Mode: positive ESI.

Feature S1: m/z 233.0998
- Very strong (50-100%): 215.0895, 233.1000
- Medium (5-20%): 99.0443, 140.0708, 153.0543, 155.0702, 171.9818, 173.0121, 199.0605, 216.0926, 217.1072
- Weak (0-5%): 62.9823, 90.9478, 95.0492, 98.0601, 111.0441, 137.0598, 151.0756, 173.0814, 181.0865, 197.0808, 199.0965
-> C8H18NaO6+; most likely C8H18O6 as [M+Na]+. No structure assigned. A better scan would help confirm this. tR 31 s.

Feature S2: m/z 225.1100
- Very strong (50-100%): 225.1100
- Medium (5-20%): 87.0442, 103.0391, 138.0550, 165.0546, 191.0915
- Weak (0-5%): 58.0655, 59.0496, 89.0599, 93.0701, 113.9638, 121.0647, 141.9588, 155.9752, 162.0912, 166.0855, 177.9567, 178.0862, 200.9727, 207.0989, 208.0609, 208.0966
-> C10H18NaO4+; most likely C10H18O4 as [M+Na]+. No structure assigned. tR 34 s.

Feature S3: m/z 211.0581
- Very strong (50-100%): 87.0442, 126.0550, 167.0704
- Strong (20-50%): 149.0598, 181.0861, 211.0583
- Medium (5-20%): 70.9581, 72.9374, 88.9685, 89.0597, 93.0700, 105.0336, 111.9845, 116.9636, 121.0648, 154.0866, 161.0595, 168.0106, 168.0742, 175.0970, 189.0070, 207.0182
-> The ion is C8H12NaO5+. This ion alone may not settle the call. tR 32 s.

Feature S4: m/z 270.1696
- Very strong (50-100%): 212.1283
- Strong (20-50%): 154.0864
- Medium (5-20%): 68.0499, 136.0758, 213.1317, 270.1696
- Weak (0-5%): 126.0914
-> Candidate ion formulas, none certain: C14H24NO4+ (74% of fragment height). By mass alone: 68.0499 C4H6N+. tR 33 s.

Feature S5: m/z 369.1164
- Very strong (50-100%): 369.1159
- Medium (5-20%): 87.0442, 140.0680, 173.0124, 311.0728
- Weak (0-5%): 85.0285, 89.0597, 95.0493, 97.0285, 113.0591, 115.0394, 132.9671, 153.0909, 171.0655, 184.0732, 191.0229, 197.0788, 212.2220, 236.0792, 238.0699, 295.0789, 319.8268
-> C15H22NaO9+; most likely C15H22O9 as [M+Na]+. No structure assigned. A better scan would help confirm this. tR 32 s.

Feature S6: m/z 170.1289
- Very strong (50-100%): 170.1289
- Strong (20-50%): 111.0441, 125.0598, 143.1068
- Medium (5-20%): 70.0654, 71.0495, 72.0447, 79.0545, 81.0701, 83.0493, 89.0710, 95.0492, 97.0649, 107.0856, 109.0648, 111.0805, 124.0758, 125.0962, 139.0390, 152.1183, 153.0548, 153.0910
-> Ion formula probably C8H16N3O+. The call may need more than this one scan. tR 34 s.

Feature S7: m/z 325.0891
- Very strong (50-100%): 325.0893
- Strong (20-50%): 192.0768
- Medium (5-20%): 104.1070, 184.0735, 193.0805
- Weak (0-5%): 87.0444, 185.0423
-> Ion formula probably C13H18NaO8+. tR 32 s.

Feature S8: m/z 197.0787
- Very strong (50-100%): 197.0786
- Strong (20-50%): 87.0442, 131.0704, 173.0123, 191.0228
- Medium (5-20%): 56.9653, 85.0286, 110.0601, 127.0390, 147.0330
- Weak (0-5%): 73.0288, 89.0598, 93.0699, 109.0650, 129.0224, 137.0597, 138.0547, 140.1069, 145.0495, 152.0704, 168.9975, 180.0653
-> By mass alone: 89.0598 C4H9O2+, 87.0442 C4H7O2+, 85.0286 C4H5O2+, 73.0288 C3H5O2+. tR 31 s.

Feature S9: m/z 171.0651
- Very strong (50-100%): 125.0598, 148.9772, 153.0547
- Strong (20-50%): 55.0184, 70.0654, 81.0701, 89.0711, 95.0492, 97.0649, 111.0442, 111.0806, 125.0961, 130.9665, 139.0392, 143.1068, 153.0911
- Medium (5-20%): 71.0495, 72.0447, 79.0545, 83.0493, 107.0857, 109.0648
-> Neutral losses: H2O to 153.0547, CH4O to 139.0392, CH2O2 to 125.0598, C2H4O2 to 111.0442. By mass alone: 89.0711 C3H9N2O+, 81.0701 C6H9+, 79.0545 C6H7+, 55.0184 C3H3O+. tR 33 s.

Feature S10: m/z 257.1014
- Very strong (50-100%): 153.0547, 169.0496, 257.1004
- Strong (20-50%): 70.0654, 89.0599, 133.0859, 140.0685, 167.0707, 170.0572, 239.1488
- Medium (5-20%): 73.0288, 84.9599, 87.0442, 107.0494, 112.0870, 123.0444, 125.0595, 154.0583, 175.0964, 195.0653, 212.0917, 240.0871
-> Neutral losses: C5H8O4 to 125.0595. By mass alone: 89.0599 C4H9O2+, 87.0442 C4H7O2+, 73.0288 C3H5O2+, 70.0654 C4H8N+. tR 34 s.

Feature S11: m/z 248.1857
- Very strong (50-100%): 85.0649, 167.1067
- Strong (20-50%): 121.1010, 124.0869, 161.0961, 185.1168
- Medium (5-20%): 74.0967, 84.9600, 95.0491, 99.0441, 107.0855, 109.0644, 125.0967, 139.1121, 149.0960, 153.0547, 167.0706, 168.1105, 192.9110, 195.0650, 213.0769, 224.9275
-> C12H26NO4+; most likely C12H22O4 as [M+NH4]+. No structure assigned. tR 34 s.

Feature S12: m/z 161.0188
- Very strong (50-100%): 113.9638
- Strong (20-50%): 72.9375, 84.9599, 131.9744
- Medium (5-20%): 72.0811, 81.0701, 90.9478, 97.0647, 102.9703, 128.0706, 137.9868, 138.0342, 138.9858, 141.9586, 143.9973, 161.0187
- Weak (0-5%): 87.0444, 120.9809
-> Unassigned. tR 33 s.

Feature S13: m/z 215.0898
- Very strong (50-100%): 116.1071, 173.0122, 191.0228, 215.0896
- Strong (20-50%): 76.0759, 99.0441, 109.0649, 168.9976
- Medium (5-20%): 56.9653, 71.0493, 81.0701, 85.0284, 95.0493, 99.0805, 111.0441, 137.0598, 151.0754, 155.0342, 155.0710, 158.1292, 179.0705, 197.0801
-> Neutral losses: H2O to 197.0801. By mass alone: 85.0284 C4H5O2+, 81.0701 C6H9+, 76.0759 C3H10NO+. tR 32 s.

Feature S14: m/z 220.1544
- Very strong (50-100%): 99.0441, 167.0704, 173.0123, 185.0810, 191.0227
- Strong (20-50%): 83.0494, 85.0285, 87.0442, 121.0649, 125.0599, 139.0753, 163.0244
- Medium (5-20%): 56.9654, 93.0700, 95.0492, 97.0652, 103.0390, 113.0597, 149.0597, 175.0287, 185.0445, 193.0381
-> Ion formula probably C10H22NO4+. A better scan would help confirm this. tR 31 s.

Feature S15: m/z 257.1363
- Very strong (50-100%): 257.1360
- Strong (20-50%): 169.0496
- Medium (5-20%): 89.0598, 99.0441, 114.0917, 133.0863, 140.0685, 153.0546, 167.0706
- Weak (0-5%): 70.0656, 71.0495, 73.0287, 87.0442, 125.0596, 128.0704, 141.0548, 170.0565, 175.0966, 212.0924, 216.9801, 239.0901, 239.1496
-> By mass alone: 89.0598 C4H9O2+, 87.0442 C4H7O2+, 73.0287 C3H5O2+, 71.0495 C4H7O+, 70.0656 C4H8N+. tR 32 s.

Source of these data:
MS platform: Q Exactive
Study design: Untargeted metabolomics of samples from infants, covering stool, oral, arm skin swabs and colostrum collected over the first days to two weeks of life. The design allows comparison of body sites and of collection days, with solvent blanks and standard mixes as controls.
Run type: medium control
Method: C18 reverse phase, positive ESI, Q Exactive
Extract: ethanol-water (9:1)
MassIVE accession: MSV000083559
